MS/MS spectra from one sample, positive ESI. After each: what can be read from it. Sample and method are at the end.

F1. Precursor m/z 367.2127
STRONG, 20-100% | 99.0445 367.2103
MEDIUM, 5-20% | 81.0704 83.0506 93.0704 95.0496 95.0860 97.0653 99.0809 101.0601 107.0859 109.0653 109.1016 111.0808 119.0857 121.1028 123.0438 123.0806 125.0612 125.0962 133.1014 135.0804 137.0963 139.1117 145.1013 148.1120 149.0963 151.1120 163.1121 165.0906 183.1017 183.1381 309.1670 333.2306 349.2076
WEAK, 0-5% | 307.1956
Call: Tentative composition C20H31O6+. It comes off at 3.4 min.
Assigned peaks: 81.0704 C6H9+; 93.0704 C7H9+; 95.0496 C6H7O+; 95.0860 C7H11+; 97.0653 C6H9O+; 99.0445 C5H7O2+; 99.0809 C6H11O+; 101.0601 C5H9O2+; 107.0859 C8H11+; 109.0653 C7H9O+; 109.1016 C8H13+; 111.0808 C7H11O+; 119.0857 C9H11+; 123.0438 C7H7O2+; 133.1014 C10H13+; 135.0804 C9H11O+; 137.0963 C9H13O+; 139.1117 C9H15O+; 145.1013 C11H13+; 149.0963 C10H13O+; 151.1120 C10H15O+; 163.1121 C11H15O+; 165.0906 C10H13O2+; 183.1017 C10H15O3+ (C10H16O3 lost); 183.1381 C11H19O2+ (C9H12O4 lost); 367.2103 precursor

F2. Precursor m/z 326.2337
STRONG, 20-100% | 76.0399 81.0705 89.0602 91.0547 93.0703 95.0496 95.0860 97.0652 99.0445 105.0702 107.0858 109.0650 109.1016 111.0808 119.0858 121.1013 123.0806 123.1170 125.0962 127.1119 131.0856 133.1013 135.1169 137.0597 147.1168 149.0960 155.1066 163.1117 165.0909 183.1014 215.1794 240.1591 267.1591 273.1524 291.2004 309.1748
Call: Tentative composition C18H32NO4+. This scan alone may not settle the call. It comes off at 3.4 min.
Assigned peaks: 76.0399 C2H6NO2+; 81.0705 C6H9+; 91.0547 C7H7+; 93.0703 C7H9+; 95.0496 C6H7O+; 95.0860 C7H11+; 97.0652 C6H9O+; 99.0445 C5H7O2+; 105.0702 C8H9+; 107.0858 C8H11+; 109.0650 C7H9O+; 109.1016 C8H13+; 111.0808 C7H11O+; 119.0858 C9H11+; 121.1013 C9H13+; 123.1170 C9H15+; 127.1119 C8H15O+ (C10H17NO3 lost); 131.0856 C10H11+ (C8H21NO4 lost); 133.1013 C10H13+ (C8H19NO4 lost); 135.1169 C10H15+ (C8H17NO4 lost); 137.0597 C8H9O2+ (C10H23NO2 lost); 147.1168 C11H15+ (C7H17NO4 lost); 149.0960 C10H13O+ (C8H19NO3 lost); 155.1066 C9H15O2+ (C9H17NO2 lost); 163.1117 C11H15O+ (C7H17NO3 lost); 165.0909 C10H13O2+ (C8H19NO2 lost); 183.1014 C10H15O3+ (C8H17NO lost); 215.1794 C16H23+ (C2H9NO4 lost); 240.1591 C13H22NO3+ (C5H10O lost); 267.1591 C15H23O4+ (C3H9N lost)

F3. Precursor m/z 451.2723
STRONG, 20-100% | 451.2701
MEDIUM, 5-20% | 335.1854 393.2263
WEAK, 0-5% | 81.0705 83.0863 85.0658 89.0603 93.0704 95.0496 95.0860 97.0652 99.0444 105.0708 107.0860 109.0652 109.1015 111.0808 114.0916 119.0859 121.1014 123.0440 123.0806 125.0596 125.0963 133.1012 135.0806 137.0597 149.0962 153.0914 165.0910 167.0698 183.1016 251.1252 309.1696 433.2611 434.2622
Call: By mass alone: 149.0962 C10H13O+, 135.0806 C9H11O+, 133.1012 C10H13+, 125.0596 C7H9O2+, 123.0440 C7H7O2+, 121.1014 C9H13+, 119.0859 C9H11+, 114.0916 C6H12NO+, 111.0808 C7H11O+, 109.1015 C8H13+, 109.0652 C7H9O+, 107.0860 C8H11+, 105.0708 C8H9+, 99.0444 C5H7O2+, 97.0652 C6H9O+, 95.0860 C7H11+, 95.0496 C6H7O+, 93.0704 C7H9+, 89.0603 C4H9O2+, 83.0863 C6H11+, 81.0705 C6H9+. Commonly read as 89.0603 (polyethylene glycol unit), though other structures fit. It comes off at 3.4 min.

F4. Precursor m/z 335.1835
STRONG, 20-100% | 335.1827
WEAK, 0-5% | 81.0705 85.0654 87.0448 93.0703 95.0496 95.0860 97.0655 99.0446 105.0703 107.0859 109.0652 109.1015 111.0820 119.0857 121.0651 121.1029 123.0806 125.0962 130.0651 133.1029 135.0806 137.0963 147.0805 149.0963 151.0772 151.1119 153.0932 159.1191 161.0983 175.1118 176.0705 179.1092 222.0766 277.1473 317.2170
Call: Likely formula C17H28O5 ([M+Na]+, ion C17H28NaO5+). This scan alone may not settle the call. It comes off at 3.5 min.
Assigned peaks: 81.0705 C6H9+; 85.0654 C5H9O+; 87.0448 C4H7O2+; 93.0703 C7H9+; 95.0496 C6H7O+; 95.0860 C7H11+; 97.0655 C6H9O+; 99.0446 C5H7O2+; 105.0703 C8H9+; 107.0859 C8H11+; 109.0652 C7H9O+; 109.1015 C8H13+; 119.0857 C9H11+; 121.0651 C8H9O+; 135.0806 C9H11O+; 137.0963 C9H13O+ (C8H15NaO4 lost); 147.0805 C10H11O+ (C7H17NaO4 lost); 149.0963 C10H13O+ (C7H15NaO4 lost); 151.1119 C10H15O+ (C7H13NaO4 lost); 175.1118 C12H15O+ (C5H13NaO4 lost); 335.1827 precursor

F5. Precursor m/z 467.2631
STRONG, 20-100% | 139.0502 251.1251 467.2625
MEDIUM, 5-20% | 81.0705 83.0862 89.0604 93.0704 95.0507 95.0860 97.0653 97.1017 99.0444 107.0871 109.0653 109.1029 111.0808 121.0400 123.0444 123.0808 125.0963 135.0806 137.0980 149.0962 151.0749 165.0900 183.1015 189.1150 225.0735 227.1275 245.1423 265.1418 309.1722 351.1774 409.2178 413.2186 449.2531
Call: Likely formula C23H40O8 ([M+Na]+, ion C23H40NaO8+). This scan alone may not settle the call. It comes off at 3.5 min.
Assigned peaks: 81.0705 C6H9+; 83.0862 C6H11+; 89.0604 C4H9O2+; 93.0704 C7H9+; 95.0860 C7H11+; 97.0653 C6H9O+; 97.1017 C7H13+; 99.0444 C5H7O2+; 109.0653 C7H9O+; 111.0808 C7H11O+; 123.0444 C7H7O2+; 135.0806 C9H11O+; 149.0962 C10H13O+; 151.0749 C9H11O2+; 183.1015 C10H15O3+; 225.0735 C9H14NaO5+; 227.1275 C12H19O4+; 251.1251 C12H20NaO4+; 265.1418 C13H22NaO4+; 351.1774 C17H28NaO6+ (C6H12O2 lost); 449.2531 C23H38NaO7+ (H2O lost); 467.2625 precursor

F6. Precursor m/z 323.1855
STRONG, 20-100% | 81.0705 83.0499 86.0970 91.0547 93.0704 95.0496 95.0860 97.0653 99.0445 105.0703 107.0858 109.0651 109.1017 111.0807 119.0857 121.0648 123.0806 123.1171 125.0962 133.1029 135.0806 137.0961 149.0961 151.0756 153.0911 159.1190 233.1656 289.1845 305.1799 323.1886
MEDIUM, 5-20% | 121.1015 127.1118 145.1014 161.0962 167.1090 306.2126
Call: By mass alone: 149.0961 C10H13O+, 145.1014 C11H13+, 137.0961 C9H13O+, 135.0806 C9H11O+, 127.1118 C8H15O+, 123.1171 C9H15+, 121.1015 C9H13+, 121.0648 C8H9O+, 119.0857 C9H11+, 111.0807 C7H11O+, 109.1017 C8H13+, 109.0651 C7H9O+, 107.0858 C8H11+, 105.0703 C8H9+, 99.0445 C5H7O2+, 97.0653 C6H9O+, 95.0860 C7H11+, 95.0496 C6H7O+, 93.0704 C7H9+, 91.0547 C7H7+, 86.0970 C5H12N+, 83.0499 C5H7O+, 81.0705 C6H9+. Commonly read as 91.0547 (benzyl or tropylium), 86.0970 (leucine or isoleucine immonium), though other structures fit. It comes off at 3.5 min.

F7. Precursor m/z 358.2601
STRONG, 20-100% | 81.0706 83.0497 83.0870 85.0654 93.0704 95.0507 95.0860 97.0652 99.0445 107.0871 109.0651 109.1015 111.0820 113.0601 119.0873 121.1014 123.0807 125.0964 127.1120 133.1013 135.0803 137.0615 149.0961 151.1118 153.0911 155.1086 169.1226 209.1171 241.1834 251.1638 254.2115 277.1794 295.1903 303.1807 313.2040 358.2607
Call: Tentative composition C19H36NO5+. It comes off at 3.5 min.
Assigned peaks: 81.0706 C6H9+; 83.0497 C5H7O+; 85.0654 C5H9O+; 93.0704 C7H9+; 95.0860 C7H11+; 97.0652 C6H9O+; 99.0445 C5H7O2+; 109.0651 C7H9O+; 109.1015 C8H13+; 113.0601 C6H9O2+; 121.1014 C9H13+; 127.1120 C8H15O+; 133.1013 C10H13+; 135.0803 C9H11O+; 149.0961 C10H13O+; 151.1118 C10H15O+; 153.0911 C9H13O2+; 169.1226 C10H17O2+ (C9H19NO3 lost); 241.1834 C17H23N+•; 254.2115 C15H28NO2+ (C4H8O3 lost); 277.1794 C17H25O3+ (C2H11NO2 lost); 295.1903 C17H27O4+ (C2H9NO lost); 358.2607 precursor

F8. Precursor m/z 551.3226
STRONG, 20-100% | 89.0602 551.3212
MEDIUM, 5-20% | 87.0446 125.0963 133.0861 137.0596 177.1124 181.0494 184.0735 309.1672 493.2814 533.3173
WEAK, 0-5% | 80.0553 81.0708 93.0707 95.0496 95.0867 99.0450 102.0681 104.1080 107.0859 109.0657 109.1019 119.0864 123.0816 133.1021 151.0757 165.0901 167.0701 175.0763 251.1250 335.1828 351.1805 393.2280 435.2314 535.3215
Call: By mass alone: 133.1021 C10H13+, 133.0861 C6H13O3+, 119.0864 C9H11+, 109.1019 C8H13+, 107.0859 C8H11+, 95.0496 C6H7O+, 93.0707 C7H9+, 89.0602 C4H9O2+, 87.0446 C4H7O2+. Commonly read as 133.0861 (polyethylene glycol unit), 89.0602 (polyethylene glycol unit), though other structures fit. It comes off at 3.5 min.

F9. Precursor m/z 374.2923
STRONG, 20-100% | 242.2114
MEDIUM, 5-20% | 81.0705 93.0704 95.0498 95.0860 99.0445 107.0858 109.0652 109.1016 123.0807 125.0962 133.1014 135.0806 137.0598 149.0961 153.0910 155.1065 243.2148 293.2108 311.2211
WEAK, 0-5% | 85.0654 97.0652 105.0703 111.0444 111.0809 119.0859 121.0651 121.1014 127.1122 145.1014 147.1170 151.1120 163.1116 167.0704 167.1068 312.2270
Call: By mass alone: 149.0961 C10H13O+, 135.0806 C9H11O+, 133.1014 C10H13+, 109.1016 C8H13+, 109.0652 C7H9O+, 107.0858 C8H11+, 99.0445 C5H7O2+, 95.0860 C7H11+, 95.0498 C6H7O+, 93.0704 C7H9+, 81.0705 C6H9+. It comes off at 3.5 min.

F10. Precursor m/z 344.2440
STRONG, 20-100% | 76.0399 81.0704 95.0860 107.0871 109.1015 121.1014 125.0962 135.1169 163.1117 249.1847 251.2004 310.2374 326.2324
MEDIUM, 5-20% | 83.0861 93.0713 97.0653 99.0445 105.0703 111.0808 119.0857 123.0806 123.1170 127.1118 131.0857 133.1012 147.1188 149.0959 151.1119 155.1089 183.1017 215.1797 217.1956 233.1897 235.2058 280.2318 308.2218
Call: Likely formula C18H33NO5 ([M+H]+, ion C18H34NO5+). This scan alone may not settle the call. It comes off at 3.5 min.
Assigned peaks: 76.0399 C2H6NO2+; 81.0704 C6H9+; 83.0861 C6H11+; 95.0860 C7H11+; 97.0653 C6H9O+; 99.0445 C5H7O2+; 105.0703 C8H9+; 109.1015 C8H13+; 111.0808 C7H11O+; 119.0857 C9H11+; 121.1014 C9H13+; 123.1170 C9H15+; 127.1118 C8H15O+; 131.0857 C10H11+; 133.1012 C10H13+; 135.1169 C10H15+; 149.0959 C10H13O+ (C8H21NO4 lost); 151.1119 C10H15O+ (C8H19NO4 lost); 163.1117 C11H15O+ (C7H19NO4 lost); 183.1017 C10H15O3+ (C8H19NO2 lost); 215.1797 C16H23+ (C2H11NO5 lost); 217.1956 C16H25+ (C2H9NO5 lost); 233.1897 C16H25O+ (C2H9NO4 lost); 235.2058 C16H27O+ (C2H7NO4 lost); 249.1847 C16H25O2+ (C2H9NO3 lost); 251.2004 C16H27O2+ (C2H7NO3 lost); 308.2218 C18H30NO3+ (2 H2O lost); 326.2324 C18H32NO4+ (H2O lost)

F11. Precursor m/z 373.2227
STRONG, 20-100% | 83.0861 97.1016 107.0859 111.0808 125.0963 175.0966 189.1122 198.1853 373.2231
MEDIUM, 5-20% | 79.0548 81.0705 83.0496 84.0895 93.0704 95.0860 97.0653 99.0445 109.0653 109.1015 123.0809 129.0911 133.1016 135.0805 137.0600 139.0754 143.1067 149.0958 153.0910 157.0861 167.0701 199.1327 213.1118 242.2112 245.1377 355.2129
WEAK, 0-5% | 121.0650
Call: Tentative composition C19H33O7+. This scan alone may not settle the call. It comes off at 3.5 min.
Assigned peaks: 79.0548 C6H7+; 81.0705 C6H9+; 83.0496 C5H7O+; 83.0861 C6H11+; 93.0704 C7H9+; 95.0860 C7H11+; 97.0653 C6H9O+; 97.1016 C7H13+; 99.0445 C5H7O2+; 107.0859 C8H11+; 109.0653 C7H9O+; 109.1015 C8H13+; 111.0808 C7H11O+; 121.0650 C8H9O+; 129.0911 C7H13O2+; 133.1016 C10H13+; 135.0805 C9H11O+; 137.0600 C8H9O2+; 139.0754 C8H11O2+; 143.1067 C8H15O2+; 149.0958 C10H13O+; 153.0910 C9H13O2+; 157.0861 C8H13O3+; 167.0701 C9H11O3+; 175.0966 C8H15O4+ (C11H18O3 lost); 189.1122 C9H17O4+ (C10H16O3 lost); 199.1327 C11H19O3+ (C8H14O4 lost); 213.1118 C11H17O4+ (C8H16O3 lost); 245.1377 C12H21O5+ (C7H12O2 lost); 355.2129 C19H31O6+ (H2O lost); 373.2231 precursor

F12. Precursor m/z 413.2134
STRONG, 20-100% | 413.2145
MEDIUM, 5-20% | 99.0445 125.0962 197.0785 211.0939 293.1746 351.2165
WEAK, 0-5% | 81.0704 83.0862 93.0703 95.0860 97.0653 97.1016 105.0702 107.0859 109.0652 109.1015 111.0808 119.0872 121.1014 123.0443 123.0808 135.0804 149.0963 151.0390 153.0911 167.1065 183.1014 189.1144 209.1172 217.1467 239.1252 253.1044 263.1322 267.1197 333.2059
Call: Likely formula C19H34O8 ([M+Na]+, ion C19H34NaO8+). This ion alone may not settle the call. It comes off at 3.6 min.
Assigned peaks: 81.0704 C6H9+; 83.0862 C6H11+; 93.0703 C7H9+; 95.0860 C7H11+; 97.0653 C6H9O+; 97.1016 C7H13+; 99.0445 C5H7O2+; 105.0702 C8H9+; 107.0859 C8H11+; 109.0652 C7H9O+; 109.1015 C8H13+; 111.0808 C7H11O+; 121.1014 C9H13+; 123.0443 C7H7O2+; 135.0804 C9H11O+; 149.0963 C10H13O+; 151.0390 C8H7O3+; 153.0911 C9H13O2+; 167.1065 C10H15O2+; 183.1014 C10H15O3+; 197.0785 C8H14NaO4+; 209.1172 C12H17O3+; 211.0939 C9H16NaO4+; 239.1252 C11H20NaO4+ (C8H14O4 lost); 253.1044 C11H18NaO5+ (C8H16O3 lost); 267.1197 C12H20NaO5+ (C7H14O3 lost); 293.1746 C17H25O4+ (C2H9NaO4 lost); 413.2145 precursor

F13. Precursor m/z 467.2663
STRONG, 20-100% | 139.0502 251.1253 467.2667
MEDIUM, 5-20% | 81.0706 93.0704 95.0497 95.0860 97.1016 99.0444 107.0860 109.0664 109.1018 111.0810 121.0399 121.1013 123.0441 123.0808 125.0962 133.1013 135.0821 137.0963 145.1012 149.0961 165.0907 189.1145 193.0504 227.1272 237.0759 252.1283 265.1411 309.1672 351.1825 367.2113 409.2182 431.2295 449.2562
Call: Losses from the precursor: H2O to 449.2562. By mass alone: 145.1012 C11H13+, 139.0502 C6H7N2O2+, 137.0963 C9H13O+, 133.1013 C10H13+, 123.0441 C7H7O2+, 121.1013 C9H13+, 111.0810 C7H11O+, 109.1018 C8H13+, 107.0860 C8H11+, 99.0444 C5H7O2+, 97.1016 C7H13+, 95.0860 C7H11+, 95.0497 C6H7O+, 93.0704 C7H9+, 81.0706 C6H9+. It comes off at 3.6 min.

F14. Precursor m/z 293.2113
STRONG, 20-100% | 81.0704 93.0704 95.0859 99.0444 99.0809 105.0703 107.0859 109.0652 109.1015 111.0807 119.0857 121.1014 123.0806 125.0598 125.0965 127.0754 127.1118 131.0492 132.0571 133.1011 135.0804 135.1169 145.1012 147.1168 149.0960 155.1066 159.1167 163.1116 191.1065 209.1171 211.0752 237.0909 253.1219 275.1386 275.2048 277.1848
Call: Likely formula C18H28O3 ([M+H]+, ion C18H29O3+). It comes off at 3.6 min.
Assigned peaks: 81.0704 C6H9+; 93.0704 C7H9+; 95.0859 C7H11+ (C11H18O3 lost); 99.0444 C5H7O2+ (C13H22O lost); 99.0809 C6H11O+ (C12H18O2 lost); 105.0703 C8H9+ (C10H20O3 lost); 107.0859 C8H11+ (C10H18O3 lost); 109.0652 C7H9O+ (C11H20O2 lost); 109.1015 C8H13+ (C10H16O3 lost); 111.0807 C7H11O+ (C11H18O2 lost); 119.0857 C9H11+ (C9H18O3 lost); 121.1014 C9H13+ (C9H16O3 lost); 125.0598 C7H9O2+ (C11H20O lost); 127.0754 C7H11O2+ (C11H18O lost); 127.1118 C8H15O+ (C10H14O2 lost); 131.0492 C9H7O+ (C9H22O2 lost); 132.0571 C9H8O+•; 133.1011 C10H13+ (C8H16O3 lost); 135.0804 C9H11O+ (C9H18O2 lost); 135.1169 C10H15+ (C8H14O3 lost); 145.1012 C11H13+ (C7H16O3 lost); 147.1168 C11H15+ (C7H14O3 lost); 149.0960 C10H13O+ (C8H16O2 lost); 155.1066 C9H15O2+ (C9H14O lost); 159.1167 C12H15+ (C6H14O3 lost); 163.1116 C11H15O+ (C7H14O2 lost); 191.1065 C12H15O2+ (C6H14O lost); 209.1171 C12H17O3+ (C6H12 lost)

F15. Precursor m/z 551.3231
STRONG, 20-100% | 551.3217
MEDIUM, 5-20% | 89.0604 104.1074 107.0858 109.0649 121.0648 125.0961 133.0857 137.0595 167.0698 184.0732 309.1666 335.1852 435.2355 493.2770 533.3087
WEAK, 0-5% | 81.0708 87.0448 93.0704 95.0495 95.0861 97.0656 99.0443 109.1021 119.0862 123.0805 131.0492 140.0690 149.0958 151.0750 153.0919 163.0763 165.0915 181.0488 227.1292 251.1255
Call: By mass alone: 165.0915 C10H13O2+, 153.0919 C9H13O2+, 121.0648 C8H9O+, 119.0862 C9H11+, 109.0649 C7H9O+, 107.0858 C8H11+, 104.1074 C5H14NO+, 99.0443 C5H7O2+, 97.0656 C6H9O+, 95.0861 C7H11+, 95.0495 C6H7O+, 93.0704 C7H9+, 89.0604 C4H9O2+, 87.0448 C4H7O2+. Commonly read as 104.1074 (choline), 89.0604 (polyethylene glycol unit), though other structures fit. It comes off at 3.6 min.

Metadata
Listed for the study as a whole: Homo sapiens, environmental samples
Instrument: Orbitrap (Q-Exactive)
Study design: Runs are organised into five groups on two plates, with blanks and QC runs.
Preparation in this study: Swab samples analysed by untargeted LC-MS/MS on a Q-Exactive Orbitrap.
Material: swab
